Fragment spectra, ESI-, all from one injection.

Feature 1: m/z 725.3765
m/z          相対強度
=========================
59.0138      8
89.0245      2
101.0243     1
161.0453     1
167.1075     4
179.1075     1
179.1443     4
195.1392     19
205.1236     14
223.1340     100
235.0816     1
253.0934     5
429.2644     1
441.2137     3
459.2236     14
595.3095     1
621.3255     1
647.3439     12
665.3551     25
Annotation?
Precursor loses C2H4O2 to 665.3551. Formula candidates: C37H57O14-, score 0.77; C38H53N4O10-, score 0.13. Assuming C37H57O14-: main product ions: 665.3551 C35H53O12-, 647.3439 C35H51O11-, 459.2236 C22H35O10-, 253.0934 C9H17O8-, 223.1340 C13H19O3-, 205.1236 C13H17O2-, 195.1392 C12H19O2-, 179.1443 C12H19O-, 167.1075 C10H15O2-, 59.0138 C2H3O2-. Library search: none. Collision energy 27.5.

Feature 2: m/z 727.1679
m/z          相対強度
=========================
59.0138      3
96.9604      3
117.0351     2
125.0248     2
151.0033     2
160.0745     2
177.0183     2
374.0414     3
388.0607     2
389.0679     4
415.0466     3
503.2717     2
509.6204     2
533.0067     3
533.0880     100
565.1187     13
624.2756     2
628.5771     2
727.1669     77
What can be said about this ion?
Ion C38H31O15-, likely [M-H]- of C38H32O15; structure open. Collision energy 27.5.
Peak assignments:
- 727.1669 precursor
- 533.0880 C31H17O9- (C7H14O6 lost)
- 389.0679 C22H13O7-

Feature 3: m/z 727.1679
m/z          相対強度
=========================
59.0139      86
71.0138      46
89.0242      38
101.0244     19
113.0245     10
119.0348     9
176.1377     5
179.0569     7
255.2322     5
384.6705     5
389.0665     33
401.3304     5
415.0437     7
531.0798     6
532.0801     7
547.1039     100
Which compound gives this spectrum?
Precursor loses C6H12O6 to 547.1039. Small ions: 119.0348 C4H7O4-, 113.0245 C5H5O3-, 101.0244 C4H5O3-, 89.0242 C3H5O3-, 71.0138 C3H3O2-, 59.0139 C2H3O2-. No formula scored well. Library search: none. Collision energy 27.5.

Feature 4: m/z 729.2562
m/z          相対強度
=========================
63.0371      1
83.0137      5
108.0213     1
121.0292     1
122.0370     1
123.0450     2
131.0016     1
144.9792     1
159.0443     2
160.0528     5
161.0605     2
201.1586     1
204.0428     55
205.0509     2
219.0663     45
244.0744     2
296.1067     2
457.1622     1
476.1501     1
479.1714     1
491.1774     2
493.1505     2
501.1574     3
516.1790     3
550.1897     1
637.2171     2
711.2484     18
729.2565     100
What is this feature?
Small ions: 83.0137 C4H3O2-. No formula scored well. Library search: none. Collision energy 27.5.

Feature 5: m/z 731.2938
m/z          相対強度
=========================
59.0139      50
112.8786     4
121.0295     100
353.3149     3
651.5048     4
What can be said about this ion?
Small ions: 59.0139 C2H3O2-. Formula candidates: C37H47O15-, score 0.11; C38H43N4O11-, score 0.10. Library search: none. Collision energy 27.5.

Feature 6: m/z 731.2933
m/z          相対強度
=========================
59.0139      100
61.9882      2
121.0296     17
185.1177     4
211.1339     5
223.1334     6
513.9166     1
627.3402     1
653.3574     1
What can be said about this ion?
Small ions: 59.0139 C2H3O2-. Formula candidates: C38H43N4O11-, score 0.16. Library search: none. Collision energy 27.5.

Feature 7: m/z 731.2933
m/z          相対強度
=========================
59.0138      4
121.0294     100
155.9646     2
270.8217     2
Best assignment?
Ion formula probably C37H47O15-. Collision energy 27.5.
Possible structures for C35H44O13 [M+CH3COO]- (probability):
- 0.15 Taxayunnansin A, CC(=O)OC1CC2OCC2(OC(C)=O)C2C(OC(C)=O)C3(C(C)(C)O)CC(O)C(C)=C3C(OC(=O)c3ccccc3)C(OC(C)=O)C12C
- 0.85 something else
Peak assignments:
- 121.0294 C7H5O2-

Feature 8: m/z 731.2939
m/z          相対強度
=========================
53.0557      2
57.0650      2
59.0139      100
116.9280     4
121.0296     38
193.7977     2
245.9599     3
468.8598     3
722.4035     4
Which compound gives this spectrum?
Small ions: 59.0139 C2H3O2-. Formula candidates: C37H47O15-, score 0.09; C38H43N4O11-, score 0.08. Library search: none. Collision energy 27.5.

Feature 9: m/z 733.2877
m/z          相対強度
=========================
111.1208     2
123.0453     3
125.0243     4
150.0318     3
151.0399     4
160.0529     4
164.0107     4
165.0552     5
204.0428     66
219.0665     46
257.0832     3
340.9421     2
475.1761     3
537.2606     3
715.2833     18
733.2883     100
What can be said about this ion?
Small ions: 125.0243 C6H5O3-, 123.0453 C7H7O2-. No formula scored well. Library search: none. Collision energy 27.5.

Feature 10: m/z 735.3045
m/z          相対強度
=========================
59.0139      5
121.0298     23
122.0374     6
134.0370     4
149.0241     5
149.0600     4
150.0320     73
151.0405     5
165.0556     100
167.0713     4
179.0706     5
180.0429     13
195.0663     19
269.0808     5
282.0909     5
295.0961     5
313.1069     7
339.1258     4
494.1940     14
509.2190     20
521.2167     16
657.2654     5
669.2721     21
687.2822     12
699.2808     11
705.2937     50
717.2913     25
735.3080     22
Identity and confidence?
Precursor loses CH2O to 705.2937. Small ions: 59.0139 C2H3O2-. No formula scored well. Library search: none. Collision energy 27.5.

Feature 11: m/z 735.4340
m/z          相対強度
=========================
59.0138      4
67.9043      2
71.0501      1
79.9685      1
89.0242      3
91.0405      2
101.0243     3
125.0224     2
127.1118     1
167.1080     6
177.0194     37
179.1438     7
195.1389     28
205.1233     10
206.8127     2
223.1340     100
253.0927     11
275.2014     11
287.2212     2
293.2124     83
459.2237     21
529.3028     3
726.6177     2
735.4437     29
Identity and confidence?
Ion formula probably C40H63O12-. Collision energy 27.5.
Peak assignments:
- 459.2237 C22H35O10-
- 293.2124 C18H29O3-
- 275.2014 C18H27O2-
- 253.0927 C9H17O8-
- 223.1340 C13H19O3-
- 205.1233 C13H17O2-
- 195.1389 C12H19O2-
- 179.1438 C12H19O-
- 177.0194 C9H5O4-
- 167.1080 C10H15O2-

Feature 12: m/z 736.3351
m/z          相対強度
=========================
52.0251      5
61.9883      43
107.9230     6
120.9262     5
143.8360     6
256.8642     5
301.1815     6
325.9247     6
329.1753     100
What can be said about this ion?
Formula candidates: C40H50NO12-, score 0.26. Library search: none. Collision energy 27.5.

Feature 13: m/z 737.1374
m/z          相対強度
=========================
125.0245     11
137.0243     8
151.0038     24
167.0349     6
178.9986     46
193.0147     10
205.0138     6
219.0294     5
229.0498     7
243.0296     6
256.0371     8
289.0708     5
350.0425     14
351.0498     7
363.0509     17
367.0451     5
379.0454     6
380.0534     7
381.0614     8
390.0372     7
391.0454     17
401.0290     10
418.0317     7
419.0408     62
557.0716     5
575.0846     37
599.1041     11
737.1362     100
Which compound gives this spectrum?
Precursor loses C6H10O5 to 575.0846. Small ions: 137.0243 C7H5O3-, 125.0245 C6H5O3-. No formula scored well. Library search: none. Collision energy 27.5.

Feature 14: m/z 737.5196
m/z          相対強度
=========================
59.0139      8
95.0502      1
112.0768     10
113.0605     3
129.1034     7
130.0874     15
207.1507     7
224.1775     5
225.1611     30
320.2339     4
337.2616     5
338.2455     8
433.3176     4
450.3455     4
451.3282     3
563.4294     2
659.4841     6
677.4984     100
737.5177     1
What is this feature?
Precursor loses C2H4O2 to 677.4984. Small ions: 130.0874 C6H12NO2-, 129.1034 C6H13N2O-, 112.0768 C6H10NO-, 59.0139 C2H3O2-. No formula scored well. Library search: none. Collision energy 27.5.

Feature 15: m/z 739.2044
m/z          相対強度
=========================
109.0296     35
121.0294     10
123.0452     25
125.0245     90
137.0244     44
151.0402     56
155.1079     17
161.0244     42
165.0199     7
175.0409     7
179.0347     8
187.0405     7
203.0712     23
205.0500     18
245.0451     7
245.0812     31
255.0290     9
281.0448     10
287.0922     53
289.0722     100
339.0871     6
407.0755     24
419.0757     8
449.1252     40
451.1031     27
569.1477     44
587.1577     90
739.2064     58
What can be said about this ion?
Ion formula probably C40H35O14-. Collision energy 27.5.
Peak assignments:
- 739.2064 precursor
- 587.1577 C32H27O11- (C8H8O3 lost)
- 451.1031 C24H19O9-
- 449.1252 C25H21O8-
- 339.0871 C19H15O6-
- 289.0722 C15H13O6-
- 287.0922 C16H15O5-
- 281.0448 C16H9O5-
- 245.0812 C14H13O4-
- 245.0451 C13H9O5-
- 205.0500 C11H9O4-
- 203.0712 C12H11O3-
- 187.0405 C11H7O3-
- 179.0347 C9H7O4-
- 175.0409 C10H7O3-
- 165.0199 C8H5O4-
- 161.0244 C9H5O3-
- 155.1079 C9H15O2-
- 151.0402 C8H7O3-
- 137.0244 C7H5O3-
- 125.0245 C6H5O3-
- 123.0452 C7H7O2-
- 121.0294 C7H5O2-
- 109.0296 C6H5O2-

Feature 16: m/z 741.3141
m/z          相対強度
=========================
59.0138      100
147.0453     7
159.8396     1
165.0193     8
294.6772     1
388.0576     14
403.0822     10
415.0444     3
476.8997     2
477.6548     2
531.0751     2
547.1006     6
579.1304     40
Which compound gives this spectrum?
Small ions: 59.0138 C2H3O2-. Formula candidates: C40H45N4O10-, score 0.11. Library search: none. Collision energy 27.5.

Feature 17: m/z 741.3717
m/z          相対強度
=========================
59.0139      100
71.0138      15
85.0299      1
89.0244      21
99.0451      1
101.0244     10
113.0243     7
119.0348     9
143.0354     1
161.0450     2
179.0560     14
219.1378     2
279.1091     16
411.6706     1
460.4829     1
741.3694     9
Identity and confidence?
Ion formula probably C37H57O15-. Collision energy 27.5.
Peak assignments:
- 741.3694 precursor
- 279.1091 C11H19O8-
- 179.0560 C6H11O6-
- 119.0348 C4H7O4-
- 113.0243 C5H5O3-
- 101.0244 C4H5O3-
- 89.0244 C3H5O3-
- 71.0138 C3H3O2-
- 59.0139 C2H3O2-

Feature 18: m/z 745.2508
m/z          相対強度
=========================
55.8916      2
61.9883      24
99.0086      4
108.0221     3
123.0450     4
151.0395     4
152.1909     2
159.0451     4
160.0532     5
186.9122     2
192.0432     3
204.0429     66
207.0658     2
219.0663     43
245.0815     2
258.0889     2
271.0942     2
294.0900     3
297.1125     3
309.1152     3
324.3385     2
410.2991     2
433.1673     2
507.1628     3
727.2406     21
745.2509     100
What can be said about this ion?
Precursor loses H2O to 727.2406. Small ions: 123.0450 C7H7O2-, 99.0086 C4H3O3-. No formula scored well. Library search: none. Collision energy 27.5.

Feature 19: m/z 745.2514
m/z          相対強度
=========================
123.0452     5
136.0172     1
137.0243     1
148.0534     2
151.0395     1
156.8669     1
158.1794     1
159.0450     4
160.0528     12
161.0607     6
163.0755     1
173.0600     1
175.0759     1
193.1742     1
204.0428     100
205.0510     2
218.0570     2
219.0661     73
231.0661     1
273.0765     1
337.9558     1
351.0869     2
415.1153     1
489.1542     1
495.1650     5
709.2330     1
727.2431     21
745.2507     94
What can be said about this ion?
Formula candidates: C41H37N4O10-, score 0.09. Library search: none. Collision energy 27.5.

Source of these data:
Source given for the study: Taxus wallichiana var. chinensis
Mass spectrometer: Q Exactive
Project: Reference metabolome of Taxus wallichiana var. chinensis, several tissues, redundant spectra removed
